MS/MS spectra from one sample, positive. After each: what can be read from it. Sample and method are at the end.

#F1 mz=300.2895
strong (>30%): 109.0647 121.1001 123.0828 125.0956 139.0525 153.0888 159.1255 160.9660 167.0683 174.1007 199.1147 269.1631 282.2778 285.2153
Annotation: Best ion formula, uncertain: C18H38NO2+. Some main peaks are unassigned, so the spectrum may be mixed. tR 2.3 min. Energy setting: 20.

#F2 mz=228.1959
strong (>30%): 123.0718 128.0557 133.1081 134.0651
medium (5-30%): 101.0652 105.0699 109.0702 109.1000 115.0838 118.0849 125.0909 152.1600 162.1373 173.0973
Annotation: Best ion formula, uncertain: C13H26NO2+. A better scan would help confirm this. Some main peaks are unassigned, so the spectrum may be mixed. tR 2.8 min. Energy setting: 20.

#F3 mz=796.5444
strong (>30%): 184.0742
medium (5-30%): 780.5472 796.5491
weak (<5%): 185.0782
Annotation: Likely formula C44H78NO9P ([M+H]+, ion C44H79NO9P+). Class: Glycerophospholipids. Estimated probability 0.86. tR 3.2 min. Energy setting: 20.
Assigned peaks: m/z 184.0742 C5H15NO4P+; m/z 796.5491 C44H79NO9P+ precursor

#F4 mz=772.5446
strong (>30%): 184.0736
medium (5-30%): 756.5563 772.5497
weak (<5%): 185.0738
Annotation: Likely the lipid PC 34:3;O (C42H78NO9P, [M+H]+). Estimated probability 0.83. tR 3.3 min. Energy setting: 20.
Assigned peaks: m/z 184.0736 C5H15NO4P+; m/z 772.5497 C42H79NO9P+ precursor

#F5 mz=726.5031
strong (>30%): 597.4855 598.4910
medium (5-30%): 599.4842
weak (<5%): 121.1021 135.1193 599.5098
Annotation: Ion formula C40H73NO8P+; adduct and structure open. tR 3.8 min. Energy setting: 20.

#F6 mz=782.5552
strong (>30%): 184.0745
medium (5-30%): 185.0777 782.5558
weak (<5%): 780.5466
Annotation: Likely the lipid PC 36:5 (C44H78NO8P, [M+H]+). The selected precursor is its M+2 isotope peak. Estimated probability 0.87. tR 3.8 min. Energy setting: 20.

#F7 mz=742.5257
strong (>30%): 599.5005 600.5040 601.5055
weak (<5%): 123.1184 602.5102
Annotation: Best ion formula, uncertain: C41H75NO8P+. Class: Glycerophospholipids. The selected precursor is its M+2 isotope peak. Estimated probability 0.82. tR 4.1 min. Energy setting: 20.

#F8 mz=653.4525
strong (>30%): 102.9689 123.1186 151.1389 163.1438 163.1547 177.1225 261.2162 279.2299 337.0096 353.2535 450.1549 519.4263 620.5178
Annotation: Ion formula C39H66KO5+; adduct and structure open. Another ion of the same compound would help confirm this. tR 4.7 min. Energy setting: 20.

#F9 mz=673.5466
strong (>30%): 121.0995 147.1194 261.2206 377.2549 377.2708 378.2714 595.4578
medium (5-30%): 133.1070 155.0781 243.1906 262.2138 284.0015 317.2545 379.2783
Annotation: No annotation. tR 4.8 min. Energy setting: 20.

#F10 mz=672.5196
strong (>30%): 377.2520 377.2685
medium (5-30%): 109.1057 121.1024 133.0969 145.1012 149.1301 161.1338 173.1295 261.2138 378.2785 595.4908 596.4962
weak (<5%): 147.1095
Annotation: Best ion formula, uncertain: C41H70NO6+. tR 4.8 min. Energy setting: 20.
Assigned peaks: m/z 121.1024 C9H13+; m/z 145.1012 C11H13+; m/z 377.2685 C23H37O4+; m/z 378.2785 C23H38O4+•; m/z 595.4908 C36H67O6+

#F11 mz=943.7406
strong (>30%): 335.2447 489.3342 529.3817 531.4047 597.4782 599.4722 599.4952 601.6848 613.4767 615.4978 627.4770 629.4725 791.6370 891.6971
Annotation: Ion formula C57H100NO9+; adduct and structure open. The selected precursor is its M+1 isotope peak. Estimated probability 0.93. tR 5.0 min. Energy setting: 20.

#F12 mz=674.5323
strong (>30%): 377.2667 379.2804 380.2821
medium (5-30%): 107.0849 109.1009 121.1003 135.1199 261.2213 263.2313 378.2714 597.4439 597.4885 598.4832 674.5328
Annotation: Ion formula C41H72NO6+; adduct and structure open. tR 5.1 min. Energy setting: 20.

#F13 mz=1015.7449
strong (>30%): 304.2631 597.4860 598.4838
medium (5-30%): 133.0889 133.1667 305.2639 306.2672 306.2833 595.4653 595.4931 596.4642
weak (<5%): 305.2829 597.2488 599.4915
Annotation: Tentatively CCC=CCC=CCC=CCC=CCCCCCCC(=O)OC(COC(=O)CCCCCCCC=CCCCCCC)COP(=O)(O)OCCNC(=O)CCCCCCCC=CCC=CCC=CCC or a related isomer (C59H100NO9P, [M+NH4]+). Class: Glycerophospholipids. Estimated probability 0.52. tR 5.2 min. Energy setting: 20.
Assigned peaks: m/z 304.2631 C20H34NO+; m/z 305.2829 C21H37O+

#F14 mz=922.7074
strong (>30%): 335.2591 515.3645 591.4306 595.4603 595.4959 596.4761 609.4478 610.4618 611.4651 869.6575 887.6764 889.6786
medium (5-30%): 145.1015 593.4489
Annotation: Mass differences fit H2O + NH3 to 887.6764. Low-mass fragments fit 145.1015 C11H13+. tR 5.2 min. Energy setting: 20.

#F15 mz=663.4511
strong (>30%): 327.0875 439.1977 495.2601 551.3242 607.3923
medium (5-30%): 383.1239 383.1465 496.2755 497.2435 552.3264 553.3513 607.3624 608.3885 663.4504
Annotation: Best ion formula, uncertain: C42H64O4P+. A better scan would help confirm this. Some main peaks are unassigned, so the spectrum may be mixed. tR 5.3 min. Energy setting: 20.

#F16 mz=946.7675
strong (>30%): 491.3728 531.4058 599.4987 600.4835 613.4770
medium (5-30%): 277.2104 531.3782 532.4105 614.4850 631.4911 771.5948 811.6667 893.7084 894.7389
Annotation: Ion formula C57H104NO9+; adduct and structure open. tR 5.3 min. Energy setting: 20.

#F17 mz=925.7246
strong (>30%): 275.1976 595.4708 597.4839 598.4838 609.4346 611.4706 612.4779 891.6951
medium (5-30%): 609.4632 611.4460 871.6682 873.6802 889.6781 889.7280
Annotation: Ion formula C57H98NO8+; adduct and structure open. Class: Glycerolipids. The selected precursor is its M+1 isotope peak. Estimated probability 0.94. tR 5.4 min. Energy setting: 20.

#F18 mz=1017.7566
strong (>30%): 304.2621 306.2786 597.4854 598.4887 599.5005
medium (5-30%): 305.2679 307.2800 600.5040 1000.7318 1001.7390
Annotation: Likely formula C59H102NO9P ([M+NH4]+, ion C59H106N2O9P+). Estimated probability 0.74. tR 5.4 min. Energy setting: 20.
Assigned peaks: m/z 304.2621 C20H34NO+; m/z 306.2786 C20H36NO+; m/z 1000.7318 C59H103NO9P+; m/z 1001.7390 C58H102N2O9P+
Chance of each structure for C59H102NO9P [M+NH4]+: CCC=CCC=CCC=CCCCCCCCC(=O)OCC(COP(=O)(O)OCCNC(=O)CCCCCCCC=CCC=CCCCCC)OC(=O)CCCCCCCC=CCC=CCCCCC (23%); something else (77%)

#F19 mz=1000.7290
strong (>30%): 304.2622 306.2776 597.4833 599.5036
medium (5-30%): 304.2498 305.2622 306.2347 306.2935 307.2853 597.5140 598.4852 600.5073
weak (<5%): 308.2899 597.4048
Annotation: Likely formula C59H102NO9P ([M+H]+, ion C59H103NO9P+). Estimated probability 0.70. tR 5.4 min. Energy setting: 20.
Assigned peaks: m/z 304.2498 C16H34NO4+; m/z 304.2622 C20H34NO+; m/z 306.2776 C20H36NO+; m/z 597.4048 C37H58O4P+; m/z 599.5036 C39H67O4+
Chance of each structure for C59H102NO9P [M+H]+: CCC=CCC=CCC=CCCCCCCCC(=O)OC(COC(=O)CCCCCCCC=CCC=CCCCCC)COP(=O)(O)OCCNC(=O)CCCCCCCC=CCC=CCCCCC (12%); something else (88%)

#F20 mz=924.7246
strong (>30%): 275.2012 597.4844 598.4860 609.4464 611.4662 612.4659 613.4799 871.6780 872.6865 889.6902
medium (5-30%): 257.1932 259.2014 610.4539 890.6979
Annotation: Ion formula C57H98NO8+; adduct and structure open. Class: Glycerolipids. Estimated probability 0.96. tR 5.5 min. Energy setting: 20.
Assigned peaks: m/z 275.2012 C18H27O2+; m/z 597.4844 C39H65O4+; m/z 598.4860 C38H64NO4+; m/z 611.4662 C39H63O5+; m/z 612.4659 C38H62NO5+; m/z 613.4799 C39H65O5+; m/z 871.6780 C57H91O6+; m/z 872.6865 C57H92O6+•; m/z 889.6902 C57H93O7+; m/z 890.6979 C57H94O7+•

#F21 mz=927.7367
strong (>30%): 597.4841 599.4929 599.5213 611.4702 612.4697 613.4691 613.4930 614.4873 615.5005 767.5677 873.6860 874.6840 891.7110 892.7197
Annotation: Best ion formula, uncertain: C57H100NO8+. The selected precursor is its M+1 isotope peak. Estimated probability 0.84. tR 5.6 min. Energy setting: 20.

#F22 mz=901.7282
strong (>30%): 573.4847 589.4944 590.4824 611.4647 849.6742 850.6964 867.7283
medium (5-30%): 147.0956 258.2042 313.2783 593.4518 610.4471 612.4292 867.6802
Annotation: Best ion formula, uncertain: C55H98NO8+. The selected precursor is its M+1 isotope peak. Estimated probability 0.73. tR 5.6 min. Energy setting: 20.

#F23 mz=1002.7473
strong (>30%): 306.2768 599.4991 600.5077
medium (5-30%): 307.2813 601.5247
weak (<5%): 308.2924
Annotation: Ion formula C59H105NO9P+; adduct and structure open. Class: Glycerophospholipids. Estimated probability 0.94. tR 5.7 min. Energy setting: 20.
Assigned peaks: m/z 600.5077 C35H71NO4P+

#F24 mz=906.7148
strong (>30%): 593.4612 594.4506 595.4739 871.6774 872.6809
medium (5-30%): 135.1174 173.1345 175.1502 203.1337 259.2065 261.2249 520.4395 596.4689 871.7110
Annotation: Best ion formula, uncertain: C57H96NO7+. Estimated probability 0.84. tR 5.9 min. Energy setting: 20.
Assigned peaks: m/z 135.1174 C10H15+; m/z 259.2065 C18H27O+; m/z 520.4395 C32H58NO4+; m/z 593.4612 C35H63NO6+•; m/z 594.4506 C38H60NO4+; m/z 595.4739 C39H63O4+; m/z 596.4689 C38H62NO4+; m/z 871.6774 C57H91O6+; m/z 871.7110 C57H93NO5+•; m/z 872.6809 C56H90NO6+

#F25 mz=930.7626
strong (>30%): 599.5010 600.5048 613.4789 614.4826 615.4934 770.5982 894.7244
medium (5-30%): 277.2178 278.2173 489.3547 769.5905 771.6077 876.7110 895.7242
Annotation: Ion formula C57H102NO8+; adduct and structure open. Class: Glycerolipids. The selected precursor is its M+2 isotope peak. Estimated probability 0.94. tR 5.9 min. Energy setting: 20.

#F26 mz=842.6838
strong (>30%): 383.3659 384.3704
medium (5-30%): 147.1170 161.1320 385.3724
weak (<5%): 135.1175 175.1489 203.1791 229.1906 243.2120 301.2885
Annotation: Tentatively CCCCCC=CCC=CCCCCCCCC(=O)OCC1OC(OC2CCC3(C)C(=CCC4C3CCC3(C)C(C(C)CCC(C)C(C)C)CCC43)C2)C(O)C(O)C1O or a related isomer (C52H88O7, [M+NH4]+). Class: Steroids and steroid derivatives. Estimated probability 0.53. tR 6.0 min. Energy setting: 20.
Assigned peaks: m/z 135.1175 C10H15+; m/z 147.1170 C11H15+; m/z 161.1320 C12H17+; m/z 175.1489 C13H19+; m/z 243.2120 C18H27+; m/z 383.3659 C28H47+
Chance of each structure for C52H88O7 [M+NH4]+: CCCCCC=CCC=CCCCCCCCC(=O)OCC1OC(OC2CCC3(C)C(=CCC4C3CCC3(C)C(C(C)CCC(C)C(C)C)CCC43)C2)C(O)C(O)C1O (53%); something else (47%)

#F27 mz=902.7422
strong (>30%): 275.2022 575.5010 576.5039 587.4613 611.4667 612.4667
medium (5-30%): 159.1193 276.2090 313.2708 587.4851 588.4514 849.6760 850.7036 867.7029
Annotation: Best ion formula, uncertain: C55H100NO8+. tR 6.0 min. Energy setting: 20.

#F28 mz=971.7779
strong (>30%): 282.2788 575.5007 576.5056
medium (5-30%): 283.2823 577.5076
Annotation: Likely formula C55H104NO9P ([M+NH4]+, ion C55H108N2O9P+). Class: Glycerophospholipids. Estimated probability 0.82. tR 6.1 min. Energy setting: 20.
Assigned peaks: m/z 282.2788 C18H36NO+
Chance of each structure for C55H104NO9P [M+NH4]+: CCCCCC=CCC=CCCCCCCCC(=O)OCC(COP(=O)(O)OCCNC(=O)CCCCCCCCCCCCCCC)OC(=O)CCCCCCCCCCCCCCC (21%); CCCCCC=CCC=CCCCCCCCC(=O)OC(COC(=O)CCCCCCCCCCCCCCC)COP(=O)(O)OCCNC(=O)CCCCCCCCCCCCCCC (18%); something else (61%)

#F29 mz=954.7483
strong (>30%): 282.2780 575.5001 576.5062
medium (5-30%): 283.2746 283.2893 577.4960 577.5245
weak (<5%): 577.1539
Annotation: Likely formula C55H104NO9P ([M+H]+, ion C55H105NO9P+). Class: Glycerophospholipids. Estimated probability 0.77. tR 6.1 min. Energy setting: 20.
Assigned peaks: m/z 282.2780 C18H36NO+; m/z 575.5001 C37H67O4+; m/z 577.4960 C33H70O5P+
Chance of each structure for C55H104NO9P [M+H]+: CCCCCC=CCC=CCCCCCCCC(=O)OC(COC(=O)CCCCCCCCCCCCCCC)COP(=O)(O)OCCNC(=O)CCCCCCCCCCCCCCC (12%); CCCCCC=CCC=CCCCCCCCC(=O)OCC(COP(=O)(O)OCCNC(=O)CCCCCCCCCCCCCCC)OC(=O)CCCCCCCCCCCCCCC (6%); something else (82%)

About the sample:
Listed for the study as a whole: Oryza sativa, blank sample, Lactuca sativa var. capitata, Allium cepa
Mass spectrometer: Waters Xevo G2 Q-Tof
This injection: tissue: seed; cultivar: Tsurunoko; organism: Glycine max
Study: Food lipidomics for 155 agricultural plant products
